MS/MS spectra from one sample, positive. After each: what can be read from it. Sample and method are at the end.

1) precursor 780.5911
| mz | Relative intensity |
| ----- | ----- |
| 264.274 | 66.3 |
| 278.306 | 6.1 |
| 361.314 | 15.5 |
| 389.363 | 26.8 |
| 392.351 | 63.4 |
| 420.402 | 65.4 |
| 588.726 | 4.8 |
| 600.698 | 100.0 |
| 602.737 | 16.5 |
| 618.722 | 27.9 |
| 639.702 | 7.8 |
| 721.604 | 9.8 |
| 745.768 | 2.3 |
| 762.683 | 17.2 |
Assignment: Tentative composition C45H83NO7P+. Much of the strong signal is not assigned to this ion. Retention 62.4 min.

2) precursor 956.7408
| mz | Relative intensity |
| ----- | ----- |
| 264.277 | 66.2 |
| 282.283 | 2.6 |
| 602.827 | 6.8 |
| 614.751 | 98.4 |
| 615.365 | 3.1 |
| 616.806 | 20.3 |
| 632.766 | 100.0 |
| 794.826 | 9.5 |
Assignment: Composition C54H102NO12+; not identified further. A better scan would help confirm this. Retention 62.4 min.

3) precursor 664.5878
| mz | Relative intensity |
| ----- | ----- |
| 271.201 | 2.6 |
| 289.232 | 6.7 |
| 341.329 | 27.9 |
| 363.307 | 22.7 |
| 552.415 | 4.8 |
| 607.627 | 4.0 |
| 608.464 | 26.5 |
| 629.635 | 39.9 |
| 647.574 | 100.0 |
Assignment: Tentative composition C41H78NO5+. Much of the strong signal is not assigned to this ion. Retention 62.5 min.

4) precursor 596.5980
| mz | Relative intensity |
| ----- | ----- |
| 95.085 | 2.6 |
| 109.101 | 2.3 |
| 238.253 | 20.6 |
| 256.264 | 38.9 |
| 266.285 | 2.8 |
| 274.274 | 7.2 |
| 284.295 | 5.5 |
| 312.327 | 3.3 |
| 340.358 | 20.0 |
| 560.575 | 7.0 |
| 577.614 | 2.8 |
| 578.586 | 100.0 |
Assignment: Likely the lipid Cer 38:0;O2 (C38H77NO3, [M+H]+). Retention 62.6 min.
Peak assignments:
- 238.253 C16H32N+
- 256.264 C16H34NO+
- 274.274 C16H36NO2+
- 284.295 C18H38NO+
- 340.358 C22H46NO+
- 560.575 C38H74NO+ loss of 2 H2O
- 578.586 C38H76NO2+ loss of H2O

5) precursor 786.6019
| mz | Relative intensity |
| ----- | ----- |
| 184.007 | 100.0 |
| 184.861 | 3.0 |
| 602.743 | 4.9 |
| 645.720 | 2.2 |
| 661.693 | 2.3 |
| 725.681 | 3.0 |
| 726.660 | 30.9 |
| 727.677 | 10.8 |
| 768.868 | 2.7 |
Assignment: Tentative composition C44H85NO8P+. A better scan would help confirm this. Retention 62.7 min.

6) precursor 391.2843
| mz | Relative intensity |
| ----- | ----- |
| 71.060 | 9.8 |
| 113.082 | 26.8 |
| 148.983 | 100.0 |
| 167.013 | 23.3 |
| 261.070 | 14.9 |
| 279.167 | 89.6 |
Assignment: Low-mass fragments fit 113.082 C4H9N4+, 71.060 C3H7N2+. Retention 62.7 min.

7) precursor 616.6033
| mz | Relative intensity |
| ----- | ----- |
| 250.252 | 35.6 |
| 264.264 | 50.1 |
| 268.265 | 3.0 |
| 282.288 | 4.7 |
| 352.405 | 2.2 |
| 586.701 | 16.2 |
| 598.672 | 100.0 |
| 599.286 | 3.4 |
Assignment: Tentative composition C41H78NO2+. Much of the strong signal is not assigned to this ion. Retention 62.8 min.

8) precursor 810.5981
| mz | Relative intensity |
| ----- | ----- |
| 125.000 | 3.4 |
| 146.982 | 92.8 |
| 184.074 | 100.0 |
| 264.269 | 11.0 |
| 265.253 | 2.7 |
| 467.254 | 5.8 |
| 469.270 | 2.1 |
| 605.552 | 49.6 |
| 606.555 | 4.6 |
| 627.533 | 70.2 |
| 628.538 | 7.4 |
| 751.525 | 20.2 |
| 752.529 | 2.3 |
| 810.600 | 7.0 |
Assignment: Composition C44H86NNaO8P+; not identified further. A better scan would help confirm this. Retention 62.8 min.
Peak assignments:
- 146.982 C2H5NaO4P+
- 264.269 C18H34N+
- 467.254 C23H41NaO6P+
- 751.525 C41H77NaO8P+ loss of C3H9N
- 810.600 precursor

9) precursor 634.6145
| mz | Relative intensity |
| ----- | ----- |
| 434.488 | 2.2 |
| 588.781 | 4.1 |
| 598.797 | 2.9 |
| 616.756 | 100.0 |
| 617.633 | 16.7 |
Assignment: Composition C41H80NO3+; not identified further. A better scan would help confirm this. Much of the strong signal is not assigned to this ion. Retention 62.8 min.

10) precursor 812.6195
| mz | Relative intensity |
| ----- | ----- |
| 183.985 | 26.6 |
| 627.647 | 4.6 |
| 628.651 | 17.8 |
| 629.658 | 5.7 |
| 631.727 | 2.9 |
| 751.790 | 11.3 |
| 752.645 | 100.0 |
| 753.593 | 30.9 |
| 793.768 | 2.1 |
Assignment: Composition C46H87NO8P+; not identified further. A better scan would help confirm this. Retention 62.9 min.

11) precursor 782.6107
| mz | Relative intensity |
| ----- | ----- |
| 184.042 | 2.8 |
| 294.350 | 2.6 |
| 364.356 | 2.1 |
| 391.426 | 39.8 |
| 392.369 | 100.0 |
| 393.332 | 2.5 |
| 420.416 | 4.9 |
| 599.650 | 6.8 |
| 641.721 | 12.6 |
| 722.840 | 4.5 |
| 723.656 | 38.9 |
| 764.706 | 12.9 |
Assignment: Composition C45H85NO7P+; not identified further. A better scan would help confirm this. Much of the strong signal is not assigned to this ion. Retention 62.9 min.

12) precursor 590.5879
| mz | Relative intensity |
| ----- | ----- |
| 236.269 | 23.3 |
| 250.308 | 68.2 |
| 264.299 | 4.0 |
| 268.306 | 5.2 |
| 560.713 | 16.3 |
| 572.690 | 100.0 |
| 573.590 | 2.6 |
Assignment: Composition C39H76NO2+; not identified further. A better scan would help confirm this. Much of the strong signal is not assigned to this ion. Retention 62.9 min.

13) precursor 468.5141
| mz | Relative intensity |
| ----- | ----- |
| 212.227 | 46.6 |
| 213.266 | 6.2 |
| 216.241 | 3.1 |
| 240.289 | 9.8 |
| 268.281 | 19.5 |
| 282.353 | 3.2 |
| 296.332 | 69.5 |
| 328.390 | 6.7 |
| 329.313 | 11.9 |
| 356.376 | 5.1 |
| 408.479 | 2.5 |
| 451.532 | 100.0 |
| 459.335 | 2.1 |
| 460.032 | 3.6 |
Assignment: Tentative composition C31H66NO+. Much of the strong signal is not assigned to this ion. Retention 63.0 min.

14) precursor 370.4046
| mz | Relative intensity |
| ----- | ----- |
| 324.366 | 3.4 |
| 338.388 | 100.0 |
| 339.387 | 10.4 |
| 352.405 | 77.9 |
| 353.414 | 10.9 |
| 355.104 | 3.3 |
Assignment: Composition C24H52NO+; not identified further. A better scan would help confirm this. Retention 63.1 min.

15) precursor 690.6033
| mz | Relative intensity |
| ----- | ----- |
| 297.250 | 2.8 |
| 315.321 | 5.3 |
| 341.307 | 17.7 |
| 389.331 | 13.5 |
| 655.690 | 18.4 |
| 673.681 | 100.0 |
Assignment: Composition C43H80NO5+; not identified further. A better scan would help confirm this. Much of the strong signal is not assigned to this ion. Retention 63.3 min.

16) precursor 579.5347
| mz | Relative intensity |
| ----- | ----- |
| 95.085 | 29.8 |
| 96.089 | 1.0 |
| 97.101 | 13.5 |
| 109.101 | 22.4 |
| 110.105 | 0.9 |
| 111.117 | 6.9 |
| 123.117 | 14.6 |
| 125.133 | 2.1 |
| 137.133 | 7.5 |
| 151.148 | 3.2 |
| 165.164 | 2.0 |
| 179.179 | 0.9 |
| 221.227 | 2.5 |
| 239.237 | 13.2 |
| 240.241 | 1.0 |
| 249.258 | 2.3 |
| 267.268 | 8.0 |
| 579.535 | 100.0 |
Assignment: Tentative composition C37H71O4+. Retention 63.3 min.
Peak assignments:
- 95.085 C7H11+
- 97.101 C7H13+
- 109.101 C8H13+
- 111.117 C8H15+
- 123.117 C9H15+
- 125.133 C9H17+
- 137.133 C10H17+
- 151.148 C11H19+
- 165.164 C12H21+
- 221.227 C16H29+
- 239.237 C16H31O+
- 249.258 C18H33+
- 267.268 C18H35O+
- 579.535 precursor

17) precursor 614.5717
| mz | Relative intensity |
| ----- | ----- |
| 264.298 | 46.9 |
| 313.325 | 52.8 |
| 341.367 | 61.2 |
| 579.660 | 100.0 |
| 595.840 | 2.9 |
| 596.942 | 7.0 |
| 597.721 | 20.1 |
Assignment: Tentative composition C37H76NO5+. A better scan would help confirm this. Much of the strong signal is not assigned to this ion. Retention 63.3 min.

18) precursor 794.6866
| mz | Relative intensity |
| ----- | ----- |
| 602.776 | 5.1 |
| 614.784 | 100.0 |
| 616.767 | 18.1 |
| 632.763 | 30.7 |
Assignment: Composition C48H92NO7+; not identified further. A better scan would help confirm this. Much of the strong signal is not assigned to this ion. Retention 63.4 min.

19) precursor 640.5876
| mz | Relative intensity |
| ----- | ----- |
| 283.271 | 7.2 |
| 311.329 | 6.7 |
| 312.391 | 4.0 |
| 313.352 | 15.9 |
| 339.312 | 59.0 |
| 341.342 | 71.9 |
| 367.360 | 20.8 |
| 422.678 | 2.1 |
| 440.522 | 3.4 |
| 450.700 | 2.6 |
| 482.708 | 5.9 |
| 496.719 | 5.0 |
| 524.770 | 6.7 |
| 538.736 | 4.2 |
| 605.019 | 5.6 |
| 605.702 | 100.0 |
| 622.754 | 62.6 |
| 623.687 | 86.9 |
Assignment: Tentative composition C39H78NO5+. Much of the strong signal is not assigned to this ion. Retention 63.4 min.

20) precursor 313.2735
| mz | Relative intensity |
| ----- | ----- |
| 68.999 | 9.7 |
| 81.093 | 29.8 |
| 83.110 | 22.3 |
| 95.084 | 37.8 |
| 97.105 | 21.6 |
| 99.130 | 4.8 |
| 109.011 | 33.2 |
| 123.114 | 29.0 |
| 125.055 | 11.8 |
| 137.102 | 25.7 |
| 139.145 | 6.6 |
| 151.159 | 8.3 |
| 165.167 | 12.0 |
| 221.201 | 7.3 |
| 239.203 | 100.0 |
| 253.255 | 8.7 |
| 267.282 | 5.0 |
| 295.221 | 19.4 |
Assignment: Composition C19H37O3+; not identified further. A better scan would help confirm this. Much of the strong signal is not assigned to this ion. Retention 63.5 min.

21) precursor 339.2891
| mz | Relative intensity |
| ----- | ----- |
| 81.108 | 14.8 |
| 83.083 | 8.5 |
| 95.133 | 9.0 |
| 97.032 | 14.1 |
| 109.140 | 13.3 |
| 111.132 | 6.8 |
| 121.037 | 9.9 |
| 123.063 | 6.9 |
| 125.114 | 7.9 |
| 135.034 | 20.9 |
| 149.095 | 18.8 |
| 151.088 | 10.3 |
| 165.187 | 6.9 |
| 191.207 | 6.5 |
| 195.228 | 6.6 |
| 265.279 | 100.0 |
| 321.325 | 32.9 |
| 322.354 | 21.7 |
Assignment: Composition C21H39O3+; not identified further. A better scan would help confirm this. Much of the strong signal is not assigned to this ion. Retention 63.7 min.

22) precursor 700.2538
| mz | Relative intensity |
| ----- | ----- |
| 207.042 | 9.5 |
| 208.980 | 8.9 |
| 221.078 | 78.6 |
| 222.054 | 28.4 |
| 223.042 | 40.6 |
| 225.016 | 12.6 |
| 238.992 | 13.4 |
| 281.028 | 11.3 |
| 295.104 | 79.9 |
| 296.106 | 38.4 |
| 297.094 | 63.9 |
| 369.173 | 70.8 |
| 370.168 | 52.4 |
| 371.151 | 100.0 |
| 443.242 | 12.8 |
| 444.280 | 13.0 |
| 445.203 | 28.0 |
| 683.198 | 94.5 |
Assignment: Reads as siloxane background ion. A better scan would help confirm this. Retention 63.7 min.

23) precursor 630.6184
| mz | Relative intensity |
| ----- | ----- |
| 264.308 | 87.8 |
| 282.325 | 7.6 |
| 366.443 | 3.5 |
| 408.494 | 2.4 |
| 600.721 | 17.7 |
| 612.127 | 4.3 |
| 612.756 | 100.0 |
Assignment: Composition C42H80NO2+; not identified further. A better scan would help confirm this. Much of the strong signal is not assigned to this ion. Retention 63.7 min.

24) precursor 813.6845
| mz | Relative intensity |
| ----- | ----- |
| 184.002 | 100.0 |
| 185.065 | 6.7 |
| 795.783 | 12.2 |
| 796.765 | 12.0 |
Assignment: Tentative composition C47H94N2O6P+. Retention 63.7 min.
Peak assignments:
- 184.002 C3H7NO6P+

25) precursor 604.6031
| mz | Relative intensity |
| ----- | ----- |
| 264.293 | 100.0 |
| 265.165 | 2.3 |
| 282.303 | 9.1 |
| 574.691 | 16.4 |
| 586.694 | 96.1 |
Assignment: Tentative composition C40H78NO2+. A better scan would help confirm this. Much of the strong signal is not assigned to this ion. Retention 63.8 min.

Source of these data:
Sample origin: Homo sapiens
MS platform: LTQ Orbitrap Velos
Time: 24 h
Method: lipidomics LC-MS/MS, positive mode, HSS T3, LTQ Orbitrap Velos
Material: primary lung fibroblasts
Treatment: icMERS-CoV infection
Project: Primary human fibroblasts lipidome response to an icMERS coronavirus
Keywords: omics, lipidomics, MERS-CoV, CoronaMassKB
